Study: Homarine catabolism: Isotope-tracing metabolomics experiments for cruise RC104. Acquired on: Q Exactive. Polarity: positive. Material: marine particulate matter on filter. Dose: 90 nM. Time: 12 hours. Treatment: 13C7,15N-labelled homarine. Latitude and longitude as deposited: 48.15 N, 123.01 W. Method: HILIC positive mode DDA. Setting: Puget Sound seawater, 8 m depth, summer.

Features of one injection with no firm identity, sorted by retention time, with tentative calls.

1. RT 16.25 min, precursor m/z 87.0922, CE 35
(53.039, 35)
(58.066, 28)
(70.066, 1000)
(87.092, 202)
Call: Losses from the precursor: NH3 to 70.066. Likely formula C4H10N2 ([M+H]+, ion C4H11N2+). (p = 0.85).
Structure candidates for C4H10N2 [M+H]+, most likely first: 2-methylprop-1-ene-1,1-diamine, CC(C)=C(N)N: 0.11 | 1-imino-2-methylpropan-2-amine, CC(C)(N)C=N: 0.04 | but-3-ene-1,1-diamine, C=CCC(N)N: 0.04 | 2-(methylideneamino)propan-2-amine, C=NC(C)(C)N: 0.04 | pyrrolidin-3-amine, NC1CCNC1: 0.03 | none of these: 0.74

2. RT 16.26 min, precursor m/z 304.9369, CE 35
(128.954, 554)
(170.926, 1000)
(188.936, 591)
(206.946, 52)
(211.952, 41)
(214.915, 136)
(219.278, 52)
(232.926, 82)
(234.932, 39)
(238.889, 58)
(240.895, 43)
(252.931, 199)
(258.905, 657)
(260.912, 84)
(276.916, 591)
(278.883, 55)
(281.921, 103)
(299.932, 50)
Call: Likely inorganic or metal-containing ion. (p = 0.80)

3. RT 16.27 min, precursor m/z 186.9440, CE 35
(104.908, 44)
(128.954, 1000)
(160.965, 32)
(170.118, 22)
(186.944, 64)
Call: Likely inorganic or metal-containing ion. (p = 0.80)

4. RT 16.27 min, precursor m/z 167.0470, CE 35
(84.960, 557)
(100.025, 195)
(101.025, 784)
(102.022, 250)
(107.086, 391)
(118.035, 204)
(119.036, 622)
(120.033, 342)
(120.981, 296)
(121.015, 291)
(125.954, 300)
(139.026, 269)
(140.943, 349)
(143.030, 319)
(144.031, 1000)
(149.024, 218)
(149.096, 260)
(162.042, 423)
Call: No confident formula. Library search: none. The spectrum may be mixed.

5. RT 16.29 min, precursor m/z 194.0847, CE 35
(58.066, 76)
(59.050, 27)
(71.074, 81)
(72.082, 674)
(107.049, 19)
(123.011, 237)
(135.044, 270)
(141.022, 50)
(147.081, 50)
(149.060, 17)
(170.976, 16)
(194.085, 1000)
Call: Assigned ions: 123.011 C3H7O3S+, 72.082 C4H10N+, 59.050 C3H7O+, 58.066 C3H8N+. Ion formula probably C7H16NO3S+. (p = 0.77)

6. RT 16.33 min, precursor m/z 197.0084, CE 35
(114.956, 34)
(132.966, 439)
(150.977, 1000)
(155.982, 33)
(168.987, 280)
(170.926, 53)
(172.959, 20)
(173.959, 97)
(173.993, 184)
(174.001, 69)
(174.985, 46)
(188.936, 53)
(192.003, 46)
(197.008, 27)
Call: Likely inorganic or metal-containing ion. (p = 0.80)

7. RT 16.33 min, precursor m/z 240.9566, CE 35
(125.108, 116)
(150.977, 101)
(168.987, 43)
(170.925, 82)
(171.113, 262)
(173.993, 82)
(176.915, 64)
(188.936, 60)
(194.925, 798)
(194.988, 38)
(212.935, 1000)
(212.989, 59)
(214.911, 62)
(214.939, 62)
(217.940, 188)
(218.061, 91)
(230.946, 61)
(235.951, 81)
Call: Likely inorganic or metal-containing ion. (p = 0.80)

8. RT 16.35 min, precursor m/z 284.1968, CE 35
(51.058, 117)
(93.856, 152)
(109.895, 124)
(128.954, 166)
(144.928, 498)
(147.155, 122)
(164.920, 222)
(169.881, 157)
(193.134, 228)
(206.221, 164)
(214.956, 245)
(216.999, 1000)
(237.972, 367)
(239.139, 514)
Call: Likely inorganic or metal-containing ion. A better scan would help confirm this. (p = 0.78)

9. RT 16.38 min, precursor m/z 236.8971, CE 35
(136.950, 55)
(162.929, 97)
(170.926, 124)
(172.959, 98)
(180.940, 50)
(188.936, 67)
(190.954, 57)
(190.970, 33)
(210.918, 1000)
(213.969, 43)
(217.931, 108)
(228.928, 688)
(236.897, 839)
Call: Likely inorganic or metal-containing ion. (p = 0.80)

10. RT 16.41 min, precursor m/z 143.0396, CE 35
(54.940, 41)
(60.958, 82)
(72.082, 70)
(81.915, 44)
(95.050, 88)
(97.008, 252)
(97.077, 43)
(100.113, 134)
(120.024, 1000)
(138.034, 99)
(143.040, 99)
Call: Low-mass fragments fit 95.050 C6H7O+. No confident formula. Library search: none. The spectrum may be mixed.

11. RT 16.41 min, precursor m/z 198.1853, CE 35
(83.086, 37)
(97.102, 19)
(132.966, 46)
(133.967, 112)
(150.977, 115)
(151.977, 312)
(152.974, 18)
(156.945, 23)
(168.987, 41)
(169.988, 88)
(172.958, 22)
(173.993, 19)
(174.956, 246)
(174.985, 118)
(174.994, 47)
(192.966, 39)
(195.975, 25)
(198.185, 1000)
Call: Likely inorganic or metal-containing ion. (p = 0.80) The spectrum may be mixed.

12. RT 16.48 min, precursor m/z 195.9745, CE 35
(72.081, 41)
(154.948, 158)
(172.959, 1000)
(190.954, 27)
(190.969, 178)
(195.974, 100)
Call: Likely inorganic or metal-containing ion. (p = 0.80)

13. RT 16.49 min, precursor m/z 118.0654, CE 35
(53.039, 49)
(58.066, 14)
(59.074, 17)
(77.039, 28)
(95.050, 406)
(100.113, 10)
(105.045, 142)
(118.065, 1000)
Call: Main product ions: 77.039 C6H5+, 53.039 C4H5+. Ion formula probably C8H8N+.

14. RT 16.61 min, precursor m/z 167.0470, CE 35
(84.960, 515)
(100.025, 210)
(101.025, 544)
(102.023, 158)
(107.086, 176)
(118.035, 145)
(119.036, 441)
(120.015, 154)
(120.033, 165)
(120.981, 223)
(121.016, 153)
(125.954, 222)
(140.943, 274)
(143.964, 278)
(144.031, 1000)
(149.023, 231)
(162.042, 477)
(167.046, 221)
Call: No confident formula. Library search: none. The spectrum may be mixed.

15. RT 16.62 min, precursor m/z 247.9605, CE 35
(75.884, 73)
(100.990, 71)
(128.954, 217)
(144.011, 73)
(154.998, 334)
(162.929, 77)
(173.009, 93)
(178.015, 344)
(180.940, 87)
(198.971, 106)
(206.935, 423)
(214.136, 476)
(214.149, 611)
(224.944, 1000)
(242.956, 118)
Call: Likely inorganic or metal-containing ion. (p = 0.80)

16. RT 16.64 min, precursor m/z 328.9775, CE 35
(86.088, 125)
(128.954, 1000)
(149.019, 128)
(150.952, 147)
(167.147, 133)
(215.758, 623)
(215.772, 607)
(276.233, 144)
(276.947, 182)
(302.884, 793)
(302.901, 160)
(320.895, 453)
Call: Likely inorganic or metal-containing ion. (p = 0.80)

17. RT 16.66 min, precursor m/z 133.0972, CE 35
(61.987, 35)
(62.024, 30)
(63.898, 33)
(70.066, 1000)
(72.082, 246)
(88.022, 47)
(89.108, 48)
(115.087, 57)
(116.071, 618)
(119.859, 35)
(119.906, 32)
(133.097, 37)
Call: Losses from the precursor: NH3 to 116.071. Main product ions: 116.071 C5H10NO2+, 72.082 C4H10N+, 70.066 C4H8N+. Likely Ornithine, NCCCC(N)C(=O)O (C5H12N2O2, [M+H]+). Class: Carboxylic acids and derivatives. (p = 0.81).
Structure candidates for C5H12N2O2 [M+H]+, most likely first: Ornithine, NCCCC(N)C(=O)O: 0.81 | none of these: 0.19

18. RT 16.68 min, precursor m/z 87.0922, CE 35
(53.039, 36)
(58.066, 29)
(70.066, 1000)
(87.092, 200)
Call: Losses from the precursor: NH3 to 70.066. Likely formula C4H10N2 ([M+H]+, ion C4H11N2+). (p = 0.87)

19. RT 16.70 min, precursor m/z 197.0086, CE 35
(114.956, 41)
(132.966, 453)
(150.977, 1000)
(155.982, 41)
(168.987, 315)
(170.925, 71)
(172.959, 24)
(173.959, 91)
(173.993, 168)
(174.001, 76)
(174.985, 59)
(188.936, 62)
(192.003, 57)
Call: Likely inorganic or metal-containing ion. (p = 0.80)

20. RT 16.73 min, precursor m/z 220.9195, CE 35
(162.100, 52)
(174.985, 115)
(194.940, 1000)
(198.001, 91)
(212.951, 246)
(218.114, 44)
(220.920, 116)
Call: Likely inorganic or metal-containing ion. (p = 0.80)

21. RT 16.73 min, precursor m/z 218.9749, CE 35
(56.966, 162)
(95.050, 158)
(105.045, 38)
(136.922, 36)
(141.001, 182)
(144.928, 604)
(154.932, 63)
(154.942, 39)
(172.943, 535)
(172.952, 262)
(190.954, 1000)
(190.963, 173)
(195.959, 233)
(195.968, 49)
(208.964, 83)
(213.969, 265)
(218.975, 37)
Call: Likely inorganic or metal-containing ion. (p = 0.80) The spectrum may be mixed.

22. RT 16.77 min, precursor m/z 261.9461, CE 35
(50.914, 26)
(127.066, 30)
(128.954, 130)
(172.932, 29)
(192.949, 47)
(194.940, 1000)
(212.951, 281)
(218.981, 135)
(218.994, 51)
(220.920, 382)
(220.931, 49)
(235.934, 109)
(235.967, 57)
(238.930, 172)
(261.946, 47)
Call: Likely inorganic or metal-containing ion. (p = 0.80)

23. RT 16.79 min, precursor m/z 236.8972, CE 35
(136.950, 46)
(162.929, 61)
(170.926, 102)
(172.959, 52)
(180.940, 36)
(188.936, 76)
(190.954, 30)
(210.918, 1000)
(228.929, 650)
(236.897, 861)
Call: Likely inorganic or metal-containing ion. (p = 0.80)

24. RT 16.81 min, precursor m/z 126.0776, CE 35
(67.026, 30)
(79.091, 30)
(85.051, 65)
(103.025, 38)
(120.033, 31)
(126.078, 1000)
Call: Ion formula probably C4H8N5+.

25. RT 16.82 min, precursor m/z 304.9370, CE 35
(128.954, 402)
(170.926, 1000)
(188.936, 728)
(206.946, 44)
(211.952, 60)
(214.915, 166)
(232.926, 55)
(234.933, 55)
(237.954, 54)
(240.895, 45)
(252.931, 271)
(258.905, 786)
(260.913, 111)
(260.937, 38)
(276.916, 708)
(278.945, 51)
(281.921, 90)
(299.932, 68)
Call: Likely inorganic or metal-containing ion. (p = 0.80)
